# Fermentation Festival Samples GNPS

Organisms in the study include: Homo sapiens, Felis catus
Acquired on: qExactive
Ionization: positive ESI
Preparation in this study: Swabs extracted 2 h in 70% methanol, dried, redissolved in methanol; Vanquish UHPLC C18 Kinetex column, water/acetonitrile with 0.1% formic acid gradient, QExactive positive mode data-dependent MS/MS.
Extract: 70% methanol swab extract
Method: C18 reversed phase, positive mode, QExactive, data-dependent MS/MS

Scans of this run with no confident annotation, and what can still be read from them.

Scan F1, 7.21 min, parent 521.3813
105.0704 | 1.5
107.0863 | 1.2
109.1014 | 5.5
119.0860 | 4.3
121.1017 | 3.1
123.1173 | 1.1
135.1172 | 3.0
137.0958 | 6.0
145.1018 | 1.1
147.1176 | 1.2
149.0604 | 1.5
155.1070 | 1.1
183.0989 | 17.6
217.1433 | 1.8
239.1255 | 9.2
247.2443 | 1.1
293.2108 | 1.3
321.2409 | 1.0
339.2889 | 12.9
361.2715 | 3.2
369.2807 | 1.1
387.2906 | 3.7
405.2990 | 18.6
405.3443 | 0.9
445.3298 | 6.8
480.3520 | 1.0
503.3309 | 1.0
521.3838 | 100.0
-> Low-mass fragments fit 155.1070 C9H15O2+, 145.1018 C11H13+, 137.0958 C9H13O+, 135.1172 C10H15+, 123.1173 C9H15+, 119.0860 C9H11+, 109.1014 C8H13+, 105.0704 C8H9+. No formula scored well. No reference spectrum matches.

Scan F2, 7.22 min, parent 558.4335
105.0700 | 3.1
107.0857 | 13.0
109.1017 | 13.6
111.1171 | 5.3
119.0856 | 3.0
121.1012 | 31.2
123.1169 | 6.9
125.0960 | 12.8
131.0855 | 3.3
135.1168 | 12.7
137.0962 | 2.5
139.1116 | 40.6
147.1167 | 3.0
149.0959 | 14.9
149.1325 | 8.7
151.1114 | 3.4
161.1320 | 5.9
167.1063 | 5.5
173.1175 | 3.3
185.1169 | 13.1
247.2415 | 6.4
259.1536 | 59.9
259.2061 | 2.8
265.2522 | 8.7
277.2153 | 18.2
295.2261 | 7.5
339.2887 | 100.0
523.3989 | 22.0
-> Low-mass fragments fit 161.1320 C12H17+, 149.1325 C11H17+, 149.0959 C10H13O+, 139.1116 C9H15O+, 135.1168 C10H15+, 125.0960 C8H13O+, 123.1169 C9H15+, 111.1171 C8H15+, 109.1017 C8H13+, 107.0857 C8H11+. No formula scored well. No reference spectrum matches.

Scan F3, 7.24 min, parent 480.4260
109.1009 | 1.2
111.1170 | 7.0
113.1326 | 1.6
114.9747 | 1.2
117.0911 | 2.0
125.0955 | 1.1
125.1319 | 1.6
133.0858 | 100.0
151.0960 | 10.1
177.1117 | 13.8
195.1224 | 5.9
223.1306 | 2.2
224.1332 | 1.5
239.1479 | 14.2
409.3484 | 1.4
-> Low-mass fragments fit 133.0858 C6H13O3+, 111.1170 C8H15+. No formula scored well. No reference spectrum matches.

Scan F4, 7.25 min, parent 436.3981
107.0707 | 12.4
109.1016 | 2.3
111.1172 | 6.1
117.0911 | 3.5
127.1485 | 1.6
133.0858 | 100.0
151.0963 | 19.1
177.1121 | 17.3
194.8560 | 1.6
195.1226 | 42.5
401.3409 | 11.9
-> Low-mass fragments fit 133.0858 C6H13O3+, 111.1172 C8H15+, 107.0707 C4H11O3+. No formula scored well. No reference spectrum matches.

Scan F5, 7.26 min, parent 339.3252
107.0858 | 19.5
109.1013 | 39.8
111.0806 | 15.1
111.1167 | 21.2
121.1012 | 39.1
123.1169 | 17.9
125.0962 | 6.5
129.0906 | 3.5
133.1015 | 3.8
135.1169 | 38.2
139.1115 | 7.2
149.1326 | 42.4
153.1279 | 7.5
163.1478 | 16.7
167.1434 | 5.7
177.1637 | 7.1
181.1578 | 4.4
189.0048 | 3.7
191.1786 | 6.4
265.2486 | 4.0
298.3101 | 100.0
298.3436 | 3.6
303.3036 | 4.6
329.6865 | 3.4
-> Low-mass fragments fit 167.1434 C11H19O+, 153.1279 C10H17O+, 139.1115 C9H15O+, 135.1169 C10H15+, 125.0962 C8H13O+, 123.1169 C9H15+, 111.1167 C8H15+, 111.0806 C7H11O+, 109.1013 C8H13+, 107.0858 C8H11+. No formula scored well. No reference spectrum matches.

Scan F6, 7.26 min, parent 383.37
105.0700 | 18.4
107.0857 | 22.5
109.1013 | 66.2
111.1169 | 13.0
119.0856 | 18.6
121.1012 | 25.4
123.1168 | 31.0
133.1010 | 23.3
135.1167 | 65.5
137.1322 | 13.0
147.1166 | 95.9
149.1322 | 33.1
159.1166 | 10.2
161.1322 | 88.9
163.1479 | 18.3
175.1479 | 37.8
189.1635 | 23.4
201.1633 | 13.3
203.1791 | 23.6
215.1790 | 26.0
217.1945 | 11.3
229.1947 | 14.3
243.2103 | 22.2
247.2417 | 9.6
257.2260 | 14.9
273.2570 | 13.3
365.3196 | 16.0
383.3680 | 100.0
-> Low-mass fragments fit 163.1479 C12H19+, 161.1322 C12H17+, 159.1166 C12H15+, 149.1322 C11H17+, 147.1166 C11H15+, 137.1322 C10H17+, 135.1167 C10H15+, 133.1010 C10H13+, 123.1168 C9H15+, 119.0856 C9H11+, 111.1169 C8H15+, 109.1013 C8H13+, 107.0857 C8H11+, 105.0700 C8H9+. No formula scored well. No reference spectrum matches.

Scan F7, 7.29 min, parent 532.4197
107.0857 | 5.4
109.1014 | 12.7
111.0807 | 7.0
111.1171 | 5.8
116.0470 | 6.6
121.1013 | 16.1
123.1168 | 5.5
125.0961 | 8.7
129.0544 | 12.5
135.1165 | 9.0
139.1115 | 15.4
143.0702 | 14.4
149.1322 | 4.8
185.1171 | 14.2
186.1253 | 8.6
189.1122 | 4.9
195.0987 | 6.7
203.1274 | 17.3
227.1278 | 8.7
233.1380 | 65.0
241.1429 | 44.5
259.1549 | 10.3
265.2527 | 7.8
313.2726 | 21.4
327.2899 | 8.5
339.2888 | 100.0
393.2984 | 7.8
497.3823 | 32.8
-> Low-mass fragments fit 143.0702 C7H11O3+, 139.1115 C9H15O+, 135.1165 C10H15+, 129.0544 C6H9O3+, 125.0961 C8H13O+, 123.1168 C9H15+, 111.1171 C8H15+, 111.0807 C7H11O+, 109.1014 C8H13+, 107.0857 C8H11+. No formula scored well. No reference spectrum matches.

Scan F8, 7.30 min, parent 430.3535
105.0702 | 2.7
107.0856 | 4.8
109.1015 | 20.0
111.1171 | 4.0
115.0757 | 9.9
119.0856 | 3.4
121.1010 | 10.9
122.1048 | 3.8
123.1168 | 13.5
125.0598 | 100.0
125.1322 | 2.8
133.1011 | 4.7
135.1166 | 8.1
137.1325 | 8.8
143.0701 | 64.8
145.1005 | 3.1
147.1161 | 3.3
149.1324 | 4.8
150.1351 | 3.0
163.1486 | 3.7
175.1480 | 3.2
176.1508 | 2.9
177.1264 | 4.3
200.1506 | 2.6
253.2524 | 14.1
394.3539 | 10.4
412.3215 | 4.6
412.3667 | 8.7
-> Low-mass fragments fit 143.0701 C7H11O3+, 137.1325 C10H17+, 135.1166 C10H15+, 125.0598 C7H9O2+, 123.1168 C9H15+, 115.0757 C6H11O2+, 109.1015 C8H13+. No formula scored well. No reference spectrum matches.

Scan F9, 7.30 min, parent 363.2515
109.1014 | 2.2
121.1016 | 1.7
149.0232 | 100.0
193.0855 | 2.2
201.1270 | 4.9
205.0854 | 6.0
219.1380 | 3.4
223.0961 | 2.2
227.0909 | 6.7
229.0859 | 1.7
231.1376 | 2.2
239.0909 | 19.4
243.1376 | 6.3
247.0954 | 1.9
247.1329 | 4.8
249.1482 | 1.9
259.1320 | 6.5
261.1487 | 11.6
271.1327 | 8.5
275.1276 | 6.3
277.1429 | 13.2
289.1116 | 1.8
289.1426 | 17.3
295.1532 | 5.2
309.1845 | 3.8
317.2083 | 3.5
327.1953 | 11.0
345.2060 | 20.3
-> No formula scored well. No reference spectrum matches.

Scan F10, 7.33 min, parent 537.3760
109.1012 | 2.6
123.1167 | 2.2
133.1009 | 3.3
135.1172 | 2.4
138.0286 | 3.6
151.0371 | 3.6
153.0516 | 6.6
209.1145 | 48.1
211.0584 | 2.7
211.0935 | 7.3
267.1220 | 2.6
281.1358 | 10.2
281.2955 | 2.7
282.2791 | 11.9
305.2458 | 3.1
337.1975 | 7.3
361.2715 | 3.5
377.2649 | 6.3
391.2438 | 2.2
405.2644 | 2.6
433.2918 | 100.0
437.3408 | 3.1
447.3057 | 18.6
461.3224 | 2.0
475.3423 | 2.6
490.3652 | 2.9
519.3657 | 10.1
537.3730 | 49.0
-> No formula scored well. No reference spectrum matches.

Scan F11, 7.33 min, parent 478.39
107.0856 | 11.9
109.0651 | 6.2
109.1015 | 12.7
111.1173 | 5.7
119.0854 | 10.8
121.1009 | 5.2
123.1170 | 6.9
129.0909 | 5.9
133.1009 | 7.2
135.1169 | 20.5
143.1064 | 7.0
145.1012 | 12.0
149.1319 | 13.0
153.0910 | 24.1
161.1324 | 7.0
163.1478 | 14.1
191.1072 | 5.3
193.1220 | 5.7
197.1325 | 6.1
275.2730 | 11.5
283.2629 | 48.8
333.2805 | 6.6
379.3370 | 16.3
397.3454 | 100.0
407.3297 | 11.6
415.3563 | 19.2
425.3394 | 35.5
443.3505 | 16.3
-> Low-mass fragments fit 163.1478 C12H19+, 161.1324 C12H17+, 149.1319 C11H17+, 145.1012 C11H13+, 143.1064 C8H15O2+, 135.1169 C10H15+, 133.1009 C10H13+, 129.0909 C7H13O2+, 123.1170 C9H15+, 119.0854 C9H11+, 111.1173 C8H15+, 109.1015 C8H13+, 109.0651 C7H9O+, 107.0856 C8H11+. No formula scored well. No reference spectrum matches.

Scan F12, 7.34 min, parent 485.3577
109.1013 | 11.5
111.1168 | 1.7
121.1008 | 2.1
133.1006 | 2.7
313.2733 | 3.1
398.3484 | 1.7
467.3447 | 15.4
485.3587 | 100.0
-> Low-mass fragments fit 133.1006 C10H13+, 111.1168 C8H15+, 109.1013 C8H13+. No formula scored well. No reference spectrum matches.

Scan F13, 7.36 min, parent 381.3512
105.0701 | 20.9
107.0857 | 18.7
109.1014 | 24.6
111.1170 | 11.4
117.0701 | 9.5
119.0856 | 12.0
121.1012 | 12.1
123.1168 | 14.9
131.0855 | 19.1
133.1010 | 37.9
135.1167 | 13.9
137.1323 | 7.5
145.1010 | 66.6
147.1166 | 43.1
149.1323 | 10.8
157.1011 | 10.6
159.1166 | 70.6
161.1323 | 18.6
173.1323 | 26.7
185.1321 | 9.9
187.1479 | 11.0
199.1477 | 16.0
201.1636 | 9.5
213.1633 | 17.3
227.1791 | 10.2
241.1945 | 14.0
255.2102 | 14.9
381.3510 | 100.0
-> Low-mass fragments fit 173.1323 C13H17+, 161.1323 C12H17+, 159.1166 C12H15+, 157.1011 C12H13+, 149.1323 C11H17+, 147.1166 C11H15+, 145.1010 C11H13+, 137.1323 C10H17+, 135.1167 C10H15+, 133.1010 C10H13+, 131.0855 C10H11+, 123.1168 C9H15+, 119.0856 C9H11+, 117.0701 C9H9+, 111.1170 C8H15+, 109.1014 C8H13+, 107.0857 C8H11+, 105.0701 C8H9+. No formula scored well. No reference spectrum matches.

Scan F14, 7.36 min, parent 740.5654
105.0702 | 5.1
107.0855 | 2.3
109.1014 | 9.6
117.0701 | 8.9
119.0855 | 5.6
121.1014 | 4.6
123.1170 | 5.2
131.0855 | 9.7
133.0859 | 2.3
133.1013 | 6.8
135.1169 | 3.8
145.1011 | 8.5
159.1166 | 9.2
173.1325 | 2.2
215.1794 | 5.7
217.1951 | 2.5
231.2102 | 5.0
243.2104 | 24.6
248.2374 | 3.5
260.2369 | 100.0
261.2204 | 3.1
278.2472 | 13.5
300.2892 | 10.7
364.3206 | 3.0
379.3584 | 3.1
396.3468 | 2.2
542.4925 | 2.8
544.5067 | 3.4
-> Low-mass fragments fit 159.1166 C12H15+, 145.1011 C11H13+, 133.1013 C10H13+, 131.0855 C10H11+, 123.1170 C9H15+, 119.0855 C9H11+, 117.0701 C9H9+, 109.1014 C8H13+, 105.0702 C8H9+. No formula scored well. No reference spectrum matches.

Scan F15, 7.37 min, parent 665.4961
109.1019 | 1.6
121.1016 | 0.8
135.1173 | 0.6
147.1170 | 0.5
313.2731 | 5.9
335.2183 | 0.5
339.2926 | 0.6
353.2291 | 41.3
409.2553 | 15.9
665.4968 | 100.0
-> No formula scored well. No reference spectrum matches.
